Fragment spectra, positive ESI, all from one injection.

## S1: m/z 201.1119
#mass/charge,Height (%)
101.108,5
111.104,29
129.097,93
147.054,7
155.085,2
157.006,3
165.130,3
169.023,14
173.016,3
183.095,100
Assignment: Tentative composition C10H17O4+. This scan alone may not settle the call. Much of the strong signal is not assigned to this ion. It comes off at 74 s.

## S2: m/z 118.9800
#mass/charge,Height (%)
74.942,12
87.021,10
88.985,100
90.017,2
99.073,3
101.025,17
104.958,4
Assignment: Likely inorganic or metal-containing ion. This scan alone may not settle the call. It comes off at 74 s.

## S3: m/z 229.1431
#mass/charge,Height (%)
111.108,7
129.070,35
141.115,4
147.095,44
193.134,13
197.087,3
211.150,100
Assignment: Tentative composition C12H21O4+. This scan alone may not settle the call. Much of the strong signal is not assigned to this ion. It comes off at 74 s.

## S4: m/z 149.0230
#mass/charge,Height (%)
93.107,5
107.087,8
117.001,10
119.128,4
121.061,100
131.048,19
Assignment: Tentative composition C8H5O3+. This scan alone may not settle the call. Much of the strong signal is not assigned to this ion. It comes off at 75 s.

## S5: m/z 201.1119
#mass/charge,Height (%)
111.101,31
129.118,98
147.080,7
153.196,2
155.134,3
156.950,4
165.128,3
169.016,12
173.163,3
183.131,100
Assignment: Tentative composition C10H17O4+. This scan alone may not settle the call. Much of the strong signal is not assigned to this ion. It comes off at 75 s.

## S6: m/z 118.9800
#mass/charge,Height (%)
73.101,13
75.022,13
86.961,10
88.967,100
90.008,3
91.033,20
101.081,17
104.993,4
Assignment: Likely inorganic or metal-containing ion. This scan alone may not settle the call. It comes off at 75 s.

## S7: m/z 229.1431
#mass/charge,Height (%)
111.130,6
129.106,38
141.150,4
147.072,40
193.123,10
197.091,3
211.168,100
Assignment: Tentative composition C12H21O4+. This scan alone may not settle the call. Much of the strong signal is not assigned to this ion. It comes off at 76 s.

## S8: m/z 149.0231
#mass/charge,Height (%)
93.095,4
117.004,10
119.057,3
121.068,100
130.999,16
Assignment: Tentative composition C8H5O3+. This scan alone may not settle the call. Much of the strong signal is not assigned to this ion. It comes off at 76 s.

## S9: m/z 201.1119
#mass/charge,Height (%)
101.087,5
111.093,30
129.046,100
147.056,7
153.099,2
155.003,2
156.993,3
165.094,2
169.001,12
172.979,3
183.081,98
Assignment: Tentative composition C10H17O4+. This scan alone may not settle the call. Much of the strong signal is not assigned to this ion. It comes off at 76 s.

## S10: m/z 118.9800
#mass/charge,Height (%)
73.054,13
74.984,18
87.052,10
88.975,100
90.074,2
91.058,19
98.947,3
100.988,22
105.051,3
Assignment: Likely inorganic or metal-containing ion. This scan alone may not settle the call. It comes off at 76 s.

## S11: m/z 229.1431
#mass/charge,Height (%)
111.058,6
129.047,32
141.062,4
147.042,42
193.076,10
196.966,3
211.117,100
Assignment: Tentative composition C12H21O4+. This scan alone may not settle the call. Much of the strong signal is not assigned to this ion. It comes off at 77 s.

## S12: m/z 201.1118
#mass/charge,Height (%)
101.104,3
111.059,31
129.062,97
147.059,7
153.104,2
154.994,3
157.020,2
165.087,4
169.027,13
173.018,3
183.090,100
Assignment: Tentative composition C10H17O4+. This scan alone may not settle the call. Much of the strong signal is not assigned to this ion. It comes off at 77 s.

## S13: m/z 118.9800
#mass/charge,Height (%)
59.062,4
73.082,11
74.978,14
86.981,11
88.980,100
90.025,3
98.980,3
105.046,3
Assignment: Likely inorganic or metal-containing ion. This scan alone may not settle the call. It comes off at 77 s.

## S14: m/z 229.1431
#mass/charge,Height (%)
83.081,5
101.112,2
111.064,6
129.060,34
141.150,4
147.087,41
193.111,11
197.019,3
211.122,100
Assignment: Tentative composition C12H21O4+. This scan alone may not settle the call. Much of the strong signal is not assigned to this ion. It comes off at 78 s.

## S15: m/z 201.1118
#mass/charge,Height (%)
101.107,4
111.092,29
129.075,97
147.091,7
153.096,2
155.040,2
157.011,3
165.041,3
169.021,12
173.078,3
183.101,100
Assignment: Tentative composition C10H17O4+. This scan alone may not settle the call. Much of the strong signal is not assigned to this ion. It comes off at 78 s.

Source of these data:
Instrument: LTQ Orbitrap Velos (Thermo Scientific)
Run type: pooled QC
Title: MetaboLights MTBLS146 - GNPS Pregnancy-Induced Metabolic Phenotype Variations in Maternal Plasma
